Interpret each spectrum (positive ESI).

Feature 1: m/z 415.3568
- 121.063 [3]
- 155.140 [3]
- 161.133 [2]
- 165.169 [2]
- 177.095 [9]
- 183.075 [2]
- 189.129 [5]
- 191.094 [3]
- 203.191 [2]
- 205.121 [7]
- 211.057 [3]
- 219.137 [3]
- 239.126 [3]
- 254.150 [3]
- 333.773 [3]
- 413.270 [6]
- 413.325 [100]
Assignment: Tentative composition C28H47O2+. Possibly formed in the source. Much of the strong signal is not assigned to this ion. tR 7.1 min.

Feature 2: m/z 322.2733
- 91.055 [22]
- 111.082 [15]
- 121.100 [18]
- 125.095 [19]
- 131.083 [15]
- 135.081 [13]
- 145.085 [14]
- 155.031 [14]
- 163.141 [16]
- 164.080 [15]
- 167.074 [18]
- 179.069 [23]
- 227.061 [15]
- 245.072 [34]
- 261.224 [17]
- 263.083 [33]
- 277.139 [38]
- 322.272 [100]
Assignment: By mass alone: 121.100 C9H13+. tR 5.1 min.

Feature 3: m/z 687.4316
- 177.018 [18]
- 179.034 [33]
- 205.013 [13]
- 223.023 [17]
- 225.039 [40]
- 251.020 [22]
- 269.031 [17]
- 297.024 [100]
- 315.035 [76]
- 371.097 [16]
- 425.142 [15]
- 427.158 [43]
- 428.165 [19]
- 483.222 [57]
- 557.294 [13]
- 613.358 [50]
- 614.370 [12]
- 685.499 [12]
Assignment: No confident match or formula. tR 8.3 min.

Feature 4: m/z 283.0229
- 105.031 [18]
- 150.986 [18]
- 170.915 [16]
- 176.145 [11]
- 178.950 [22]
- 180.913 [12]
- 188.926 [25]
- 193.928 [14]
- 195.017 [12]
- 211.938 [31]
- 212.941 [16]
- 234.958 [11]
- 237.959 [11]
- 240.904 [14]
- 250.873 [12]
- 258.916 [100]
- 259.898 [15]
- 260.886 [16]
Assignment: Reads as inorganic or metal-containing ion. Estimated probability 0.65. tR 11.3 min.

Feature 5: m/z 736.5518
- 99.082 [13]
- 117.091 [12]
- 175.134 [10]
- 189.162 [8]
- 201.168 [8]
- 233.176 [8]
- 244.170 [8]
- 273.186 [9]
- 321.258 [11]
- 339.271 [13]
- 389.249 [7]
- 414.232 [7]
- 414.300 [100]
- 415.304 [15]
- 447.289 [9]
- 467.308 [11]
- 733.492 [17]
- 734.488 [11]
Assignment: Tentative composition C46H74NO6+. tR 8.6 min.

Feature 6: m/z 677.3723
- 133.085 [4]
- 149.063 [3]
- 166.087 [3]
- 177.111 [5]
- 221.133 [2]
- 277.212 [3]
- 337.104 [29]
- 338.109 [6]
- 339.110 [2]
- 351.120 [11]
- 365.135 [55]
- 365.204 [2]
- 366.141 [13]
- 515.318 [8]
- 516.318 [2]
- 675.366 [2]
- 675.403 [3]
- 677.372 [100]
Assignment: Mass differences fit C6H10O5 to 515.318. By mass alone: 133.085 C6H13O3+. tR 5.6 min.

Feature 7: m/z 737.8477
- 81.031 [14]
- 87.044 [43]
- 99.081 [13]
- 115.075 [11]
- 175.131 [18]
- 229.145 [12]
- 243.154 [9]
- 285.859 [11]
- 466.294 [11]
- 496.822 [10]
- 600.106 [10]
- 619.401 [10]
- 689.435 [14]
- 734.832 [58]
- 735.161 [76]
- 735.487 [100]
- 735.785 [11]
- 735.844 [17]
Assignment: By mass alone: 115.075 C6H11O2+, 99.081 C6H11O+, 87.044 C4H7O2+. tR 11.0 min.

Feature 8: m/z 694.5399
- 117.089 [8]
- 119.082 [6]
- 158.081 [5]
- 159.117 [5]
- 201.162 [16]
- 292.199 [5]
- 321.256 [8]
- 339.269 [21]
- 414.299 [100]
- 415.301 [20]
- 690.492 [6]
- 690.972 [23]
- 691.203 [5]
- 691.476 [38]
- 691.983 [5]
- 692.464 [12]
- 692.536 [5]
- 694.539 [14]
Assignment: Tentative composition C44H72NO5+. tR 8.8 min.

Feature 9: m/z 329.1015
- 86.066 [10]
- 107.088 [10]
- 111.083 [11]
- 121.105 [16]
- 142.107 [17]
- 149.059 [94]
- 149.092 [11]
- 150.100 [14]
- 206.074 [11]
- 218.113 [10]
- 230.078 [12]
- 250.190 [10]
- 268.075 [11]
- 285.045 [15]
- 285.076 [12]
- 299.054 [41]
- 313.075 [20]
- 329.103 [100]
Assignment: C18H17O6+; most likely C18H16O6 as [M+H]+. No structure assigned. tR 3.8 min.

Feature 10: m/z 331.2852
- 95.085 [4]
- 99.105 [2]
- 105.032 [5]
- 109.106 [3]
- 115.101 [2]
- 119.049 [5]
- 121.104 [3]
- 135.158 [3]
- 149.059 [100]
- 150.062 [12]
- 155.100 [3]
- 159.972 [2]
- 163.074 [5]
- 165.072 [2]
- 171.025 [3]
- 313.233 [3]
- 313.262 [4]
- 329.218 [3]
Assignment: Tentative composition C19H39O4+. A better scan would help confirm this. tR 5.6 min.

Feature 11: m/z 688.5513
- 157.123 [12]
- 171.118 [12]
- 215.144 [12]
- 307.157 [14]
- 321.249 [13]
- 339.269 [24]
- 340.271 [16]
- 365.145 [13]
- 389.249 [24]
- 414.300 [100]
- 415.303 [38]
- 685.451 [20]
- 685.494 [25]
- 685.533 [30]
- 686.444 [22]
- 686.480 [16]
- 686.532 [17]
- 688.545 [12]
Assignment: Ion formula C42H74NO6+; adduct and structure open. tR 8.8 min.

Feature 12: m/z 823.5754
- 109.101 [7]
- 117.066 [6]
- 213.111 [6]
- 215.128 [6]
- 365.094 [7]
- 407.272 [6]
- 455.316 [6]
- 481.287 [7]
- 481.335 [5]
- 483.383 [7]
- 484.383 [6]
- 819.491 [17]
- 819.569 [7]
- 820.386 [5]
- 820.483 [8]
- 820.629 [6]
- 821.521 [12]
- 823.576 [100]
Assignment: By mass alone: 109.101 C8H13+. tR 7.4 min.

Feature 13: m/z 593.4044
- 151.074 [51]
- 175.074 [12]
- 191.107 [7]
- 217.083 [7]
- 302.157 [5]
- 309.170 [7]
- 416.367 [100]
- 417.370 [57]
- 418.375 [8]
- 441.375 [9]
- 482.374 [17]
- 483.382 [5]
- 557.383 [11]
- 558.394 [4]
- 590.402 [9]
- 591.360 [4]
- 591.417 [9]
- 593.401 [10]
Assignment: Mass differences fit 2 H2O to 557.383, C6H8O6 to 417.370. tR 8.1 min.

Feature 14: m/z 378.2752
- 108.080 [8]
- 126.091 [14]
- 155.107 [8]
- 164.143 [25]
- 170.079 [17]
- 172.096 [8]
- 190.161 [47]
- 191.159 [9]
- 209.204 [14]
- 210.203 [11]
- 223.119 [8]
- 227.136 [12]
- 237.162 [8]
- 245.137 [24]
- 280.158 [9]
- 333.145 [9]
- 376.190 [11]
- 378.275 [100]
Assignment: By mass alone: 164.143 C11H18N+, 126.091 C7H12NO+, 108.080 C7H10N+. tR 3.6 min.

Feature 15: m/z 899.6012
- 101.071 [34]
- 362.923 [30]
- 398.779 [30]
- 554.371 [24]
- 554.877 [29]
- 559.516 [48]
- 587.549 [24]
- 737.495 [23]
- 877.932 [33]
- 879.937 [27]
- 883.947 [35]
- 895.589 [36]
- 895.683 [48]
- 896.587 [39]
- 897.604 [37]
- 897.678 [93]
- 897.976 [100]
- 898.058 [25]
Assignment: By mass alone: 101.071 C4H9N2O+. tR 10.7 min.

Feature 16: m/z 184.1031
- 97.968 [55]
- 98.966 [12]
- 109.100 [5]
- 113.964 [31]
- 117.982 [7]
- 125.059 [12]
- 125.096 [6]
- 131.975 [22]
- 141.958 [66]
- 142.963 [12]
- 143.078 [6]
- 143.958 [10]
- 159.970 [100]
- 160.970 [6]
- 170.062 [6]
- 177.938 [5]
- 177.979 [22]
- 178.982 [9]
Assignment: Unknown. tR 11.6 min.

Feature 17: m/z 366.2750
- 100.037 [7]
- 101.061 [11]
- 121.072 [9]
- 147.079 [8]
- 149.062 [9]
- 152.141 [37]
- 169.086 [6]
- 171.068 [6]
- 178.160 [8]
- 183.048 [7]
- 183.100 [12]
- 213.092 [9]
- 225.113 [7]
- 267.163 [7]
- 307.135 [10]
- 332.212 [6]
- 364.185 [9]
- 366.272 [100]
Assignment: Unassigned. tR 3.6 min.

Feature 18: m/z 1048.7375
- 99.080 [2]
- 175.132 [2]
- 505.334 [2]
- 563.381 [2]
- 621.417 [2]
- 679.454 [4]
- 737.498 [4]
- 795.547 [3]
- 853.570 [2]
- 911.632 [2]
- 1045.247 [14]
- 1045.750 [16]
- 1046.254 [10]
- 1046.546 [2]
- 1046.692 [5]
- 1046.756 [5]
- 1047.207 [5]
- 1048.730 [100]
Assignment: By mass alone: 99.080 C6H11O+. tR 10.7 min.

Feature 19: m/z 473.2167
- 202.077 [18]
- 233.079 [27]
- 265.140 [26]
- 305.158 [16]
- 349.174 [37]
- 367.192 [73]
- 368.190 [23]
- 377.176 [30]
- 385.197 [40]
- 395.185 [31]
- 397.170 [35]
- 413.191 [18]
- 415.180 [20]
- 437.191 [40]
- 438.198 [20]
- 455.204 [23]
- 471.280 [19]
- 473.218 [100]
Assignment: Mass differences fit H2O to 455.204. tR 3.0 min.

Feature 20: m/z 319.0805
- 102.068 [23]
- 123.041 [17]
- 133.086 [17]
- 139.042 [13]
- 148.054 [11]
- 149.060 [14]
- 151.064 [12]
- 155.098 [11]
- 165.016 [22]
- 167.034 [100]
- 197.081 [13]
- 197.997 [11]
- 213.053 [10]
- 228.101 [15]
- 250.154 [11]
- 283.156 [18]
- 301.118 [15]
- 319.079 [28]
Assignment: Tentative composition C16H15O7+. A better scan would help confirm this. tR 2.9 min.

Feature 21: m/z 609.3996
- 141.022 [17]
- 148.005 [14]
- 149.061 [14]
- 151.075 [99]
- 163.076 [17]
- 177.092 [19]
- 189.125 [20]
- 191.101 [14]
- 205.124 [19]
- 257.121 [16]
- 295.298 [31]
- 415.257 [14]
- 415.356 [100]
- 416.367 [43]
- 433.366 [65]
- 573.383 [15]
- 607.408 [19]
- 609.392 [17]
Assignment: Mass differences fit C6H8O6 to 433.366. By mass alone: 151.075 C9H11O2+. tR 7.1 min.

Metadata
Sample origin: Homo sapiens
Acquired on: maXis
Study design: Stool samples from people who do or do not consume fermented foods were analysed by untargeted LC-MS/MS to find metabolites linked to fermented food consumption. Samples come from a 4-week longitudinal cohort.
Material: feces
Project: Danone fermentation study
